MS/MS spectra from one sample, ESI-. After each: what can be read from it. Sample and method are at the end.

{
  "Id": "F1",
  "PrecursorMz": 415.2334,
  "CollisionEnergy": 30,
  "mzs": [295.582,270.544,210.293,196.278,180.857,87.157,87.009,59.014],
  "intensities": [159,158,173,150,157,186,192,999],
  "annotation": ["","","","","","","C3H3O3-","C2H3O2-"]
}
Ion formula C21H35O8-; adduct and structure open. Estimated probability 0.91. The spectrum may be mixed. RT = 17.9 min

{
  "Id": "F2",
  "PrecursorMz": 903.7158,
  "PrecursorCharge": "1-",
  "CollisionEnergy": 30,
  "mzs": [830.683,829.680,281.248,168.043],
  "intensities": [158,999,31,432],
  "annotation": ["","C47H94N2O7P- (C3H6O2 lost)","","C4H11NO4P-"]
}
Tentatively the lipid SM 43:1;O3 (C48H97N2O7P, [M+CH3COO]-). Estimated probability 0.68. RT = 18.0 min

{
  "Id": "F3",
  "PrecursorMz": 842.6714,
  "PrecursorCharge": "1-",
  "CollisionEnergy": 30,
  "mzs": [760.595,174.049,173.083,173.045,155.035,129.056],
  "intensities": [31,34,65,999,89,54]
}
No confident match or formula. RT = 17.9 min

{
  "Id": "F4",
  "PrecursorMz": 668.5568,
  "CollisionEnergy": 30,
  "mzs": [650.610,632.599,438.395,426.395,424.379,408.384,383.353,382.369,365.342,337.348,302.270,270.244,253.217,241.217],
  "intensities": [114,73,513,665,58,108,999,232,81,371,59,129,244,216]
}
Tentative formulas, best first: C38H74N3O6- (score 0.27, explains 84%). The spectrum may be mixed. RT = 17.9 min

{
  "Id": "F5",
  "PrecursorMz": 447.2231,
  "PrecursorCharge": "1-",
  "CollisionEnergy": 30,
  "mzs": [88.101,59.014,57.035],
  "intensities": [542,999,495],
  "annotation": ["","C2H3O2-","C3H5O-"]
}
Ion formula probably C21H35O10-. Estimated probability 0.66. RT = 17.9 min

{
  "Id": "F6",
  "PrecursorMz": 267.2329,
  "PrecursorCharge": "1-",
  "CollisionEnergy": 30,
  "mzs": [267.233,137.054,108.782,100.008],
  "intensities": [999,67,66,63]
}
Ion formula probably C17H31O2-. A better scan would help confirm this. RT = 18.0 min

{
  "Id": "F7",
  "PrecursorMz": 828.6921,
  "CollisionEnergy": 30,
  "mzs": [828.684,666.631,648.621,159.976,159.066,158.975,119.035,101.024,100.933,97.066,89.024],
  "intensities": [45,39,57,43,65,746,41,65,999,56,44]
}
Ion formula probably C48H94NO9-. Much of the strong signal is not assigned to this ion. The spectrum may be mixed. RT = 17.9 min

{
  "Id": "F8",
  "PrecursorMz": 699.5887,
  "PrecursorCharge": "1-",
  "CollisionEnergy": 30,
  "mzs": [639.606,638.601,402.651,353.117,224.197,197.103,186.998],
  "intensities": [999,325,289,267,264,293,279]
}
Likely inorganic or metal-containing ion. A better scan would help confirm this. Estimated probability 0.78. RT = 17.9 min

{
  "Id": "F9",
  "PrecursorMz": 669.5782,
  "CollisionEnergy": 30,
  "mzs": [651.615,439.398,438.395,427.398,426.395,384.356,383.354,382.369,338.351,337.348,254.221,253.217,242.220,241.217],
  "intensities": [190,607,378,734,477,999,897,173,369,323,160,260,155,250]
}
No annotation. The spectrum may be mixed. RT = 17.9 min

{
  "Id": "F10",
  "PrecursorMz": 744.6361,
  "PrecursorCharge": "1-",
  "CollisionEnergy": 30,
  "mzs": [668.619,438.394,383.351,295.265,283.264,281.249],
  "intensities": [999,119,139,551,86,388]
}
Tentative formulas, best first: C43H86NO8- (score 0.85, explains 89%). If C43H86NO8-: main product ions: 668.619 C41H82NO5-, 438.394 C27H52NO3-, 295.265 C19H35O2-, 283.264 C18H35O2-, 281.249 C18H33O2-. RT = 17.9 min

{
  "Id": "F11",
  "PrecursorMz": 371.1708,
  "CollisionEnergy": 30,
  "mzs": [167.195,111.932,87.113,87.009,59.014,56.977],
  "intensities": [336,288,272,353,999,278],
  "annotation": ["","","","C3H3O3-","C2H3O2-",""]
}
Ion formula probably C18H27O8-. Estimated probability 0.59. The spectrum may be mixed. RT = 18.0 min

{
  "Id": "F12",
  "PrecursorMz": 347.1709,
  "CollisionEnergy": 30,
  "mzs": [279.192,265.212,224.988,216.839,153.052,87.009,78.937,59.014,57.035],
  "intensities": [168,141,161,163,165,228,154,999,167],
  "annotation": ["","","","","","C3H3O3-","","C2H3O2-","C3H5O-"]
}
Ion formula probably C16H27O8-. Estimated probability 0.75. The spectrum may be mixed. RT = 17.9 min

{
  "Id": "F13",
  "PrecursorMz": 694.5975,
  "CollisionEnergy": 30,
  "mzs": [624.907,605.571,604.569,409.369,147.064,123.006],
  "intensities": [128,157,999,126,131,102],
  "annotation": ["","","C39H74NO3- (C3H6O3 lost)","C26H49O3-","",""]
}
Ion formula probably C42H80NO6-. A better scan would help confirm this. Estimated probability 0.71. The spectrum may be mixed. RT = 18.0 min

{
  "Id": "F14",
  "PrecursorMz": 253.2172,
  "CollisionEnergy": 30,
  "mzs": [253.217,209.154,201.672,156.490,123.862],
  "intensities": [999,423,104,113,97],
  "annotation": ["C16H29O2- precursor","C13H21O2- (C3H8 lost)","","",""]
}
Likely formula C16H30O2 ([M-H]-, ion C16H29O2-). A better scan would help confirm this. Estimated probability 0.70. RT = 17.9 min

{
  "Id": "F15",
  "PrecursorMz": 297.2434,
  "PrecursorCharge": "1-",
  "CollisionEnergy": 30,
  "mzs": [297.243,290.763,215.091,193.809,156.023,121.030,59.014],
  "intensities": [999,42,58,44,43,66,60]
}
Ion formula C18H33O3-; adduct and structure open. A better scan would help confirm this. RT = 17.9 min

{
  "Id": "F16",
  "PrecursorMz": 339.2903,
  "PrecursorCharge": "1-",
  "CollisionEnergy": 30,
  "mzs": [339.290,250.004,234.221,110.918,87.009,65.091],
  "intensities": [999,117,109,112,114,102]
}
Ion formula probably C21H39O3-. A better scan would help confirm this. The spectrum may be mixed. RT = 17.9 min

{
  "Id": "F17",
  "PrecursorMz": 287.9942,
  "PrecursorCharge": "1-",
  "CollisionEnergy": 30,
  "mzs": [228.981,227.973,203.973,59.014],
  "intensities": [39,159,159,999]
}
Neutral losses: C2H4O2 to 227.973. Tentative formulas, best first: C8H8N3O5P2- (score 0.60, explains 100%). The first would be C8H9N3O5P2 as [M-H]-. If C8H8N3O5P2-: main product ions: 227.973 C6H4N3O3P2-, 203.973 C4H4N3O3P2-, 59.014 C2H3O2-. RT = 18.0 min

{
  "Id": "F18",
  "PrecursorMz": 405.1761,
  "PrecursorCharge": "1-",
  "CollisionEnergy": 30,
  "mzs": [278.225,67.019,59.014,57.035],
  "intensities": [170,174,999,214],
  "annotation": ["","C4H3O-","C2H3O2-","C3H5O-"]
}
Ion formula probably C18H29O10-. Estimated probability 0.90. The spectrum may be mixed. RT = 17.9 min

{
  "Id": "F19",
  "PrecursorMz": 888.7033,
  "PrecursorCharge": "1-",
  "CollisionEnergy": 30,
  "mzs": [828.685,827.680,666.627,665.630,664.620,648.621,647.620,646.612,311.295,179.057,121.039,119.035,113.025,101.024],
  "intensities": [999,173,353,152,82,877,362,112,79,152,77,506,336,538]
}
Ion formula probably C50H96NO11-. The selected precursor is its M+2 isotope peak. RT = 17.9 min

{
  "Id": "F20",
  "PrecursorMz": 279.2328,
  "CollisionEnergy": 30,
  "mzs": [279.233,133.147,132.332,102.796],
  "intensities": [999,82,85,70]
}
Ion formula C18H31O2-; adduct and structure open. May be an in-source fragment. RT = 17.9 min

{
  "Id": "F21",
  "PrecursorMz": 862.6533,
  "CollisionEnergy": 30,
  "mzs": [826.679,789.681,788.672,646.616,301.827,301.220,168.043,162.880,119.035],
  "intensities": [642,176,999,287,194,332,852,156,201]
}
Ion formula C47H93NO10P-; adduct and structure open. A better scan would help confirm this. RT = 17.9 min

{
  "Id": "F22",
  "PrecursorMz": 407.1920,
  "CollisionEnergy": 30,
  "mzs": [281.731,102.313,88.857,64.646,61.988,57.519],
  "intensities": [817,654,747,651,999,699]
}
Ion formula probably C18H31O10-. A better scan would help confirm this. Much of the strong signal is not assigned to this ion. RT = 17.9 min

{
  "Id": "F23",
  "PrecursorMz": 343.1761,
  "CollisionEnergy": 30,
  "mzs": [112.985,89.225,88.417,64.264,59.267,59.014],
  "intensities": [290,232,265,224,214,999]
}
Ion formula C17H27O7-; adduct and structure open. A better scan would help confirm this. Much of the strong signal is not assigned to this ion. The spectrum may be mixed. RT = 17.9 min

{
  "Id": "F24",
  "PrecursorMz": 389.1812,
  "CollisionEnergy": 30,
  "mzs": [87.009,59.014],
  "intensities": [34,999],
  "annotation": ["","C2H3O2-"]
}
Ion formula probably C18H29O9-. Estimated probability 0.67. The spectrum may be mixed. RT = 17.9 min

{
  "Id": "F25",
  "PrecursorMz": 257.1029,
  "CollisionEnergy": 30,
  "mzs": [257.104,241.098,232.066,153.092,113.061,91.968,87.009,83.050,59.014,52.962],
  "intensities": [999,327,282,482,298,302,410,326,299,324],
  "annotation": ["C12H17O6- precursor","","","C9H13O2-","C6H9O2-","","C3H3O3-","C5H7O-","C2H3O2-",""]
}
Ion formula probably C12H17O6-. Estimated probability 0.84. The spectrum may be mixed. RT = 18.0 min

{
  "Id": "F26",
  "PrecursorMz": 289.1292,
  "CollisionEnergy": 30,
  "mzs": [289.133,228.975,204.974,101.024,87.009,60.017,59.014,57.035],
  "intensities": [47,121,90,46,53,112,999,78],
  "annotation": ["C13H21O7- precursor","","","C4H5O3-","C3H3O3-","","C2H3O2-","C3H5O-"]
}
Ion formula probably C13H21O7-. A better scan would help confirm this. Estimated probability 0.79. The spectrum may be mixed. RT = 17.9 min

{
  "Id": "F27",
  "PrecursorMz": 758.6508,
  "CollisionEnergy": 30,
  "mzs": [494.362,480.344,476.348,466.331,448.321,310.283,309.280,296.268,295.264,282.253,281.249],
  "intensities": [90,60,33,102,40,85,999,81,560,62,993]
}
Tentative formulas, best first: C44H88NO8- (score 0.91, explains 58%). The first would be C42H85NO6 as [M+CH3COO]-. If C44H88NO8-: fragments: 309.280 C20H37O2-, 295.264 C19H35O2-, 281.249 C18H33O2-. The spectrum may be mixed. RT = 17.9 min

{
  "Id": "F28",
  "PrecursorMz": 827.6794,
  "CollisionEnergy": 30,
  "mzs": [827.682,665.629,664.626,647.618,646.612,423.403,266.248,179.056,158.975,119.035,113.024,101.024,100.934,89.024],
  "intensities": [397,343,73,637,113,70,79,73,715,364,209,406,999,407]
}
Ion formula probably C48H92NO9-. The selected precursor is its M+1 isotope peak. RT = 17.9 min

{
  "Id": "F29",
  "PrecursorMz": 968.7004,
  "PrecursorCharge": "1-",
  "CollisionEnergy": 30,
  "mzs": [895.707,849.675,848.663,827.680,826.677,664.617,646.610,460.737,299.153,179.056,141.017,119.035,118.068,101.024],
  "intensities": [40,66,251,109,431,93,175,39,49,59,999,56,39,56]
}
Unknown. RT = 17.9 min

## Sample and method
Source: Caenorhabditis elegans
Instrument: Thermo Orbitrap ID-X Tribrid
Study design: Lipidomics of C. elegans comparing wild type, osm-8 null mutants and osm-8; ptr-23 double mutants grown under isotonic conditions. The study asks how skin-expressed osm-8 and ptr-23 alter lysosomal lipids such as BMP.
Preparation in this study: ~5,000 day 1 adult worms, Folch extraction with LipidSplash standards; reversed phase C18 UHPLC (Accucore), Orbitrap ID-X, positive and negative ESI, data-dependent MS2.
Method: negative mode lipidomics, C18
Time: day 1 adult
Medium: NGM plates with OP50, 51 mM NaCl
Material: whole worms (day 1 adults)
Genotype: wild type
Data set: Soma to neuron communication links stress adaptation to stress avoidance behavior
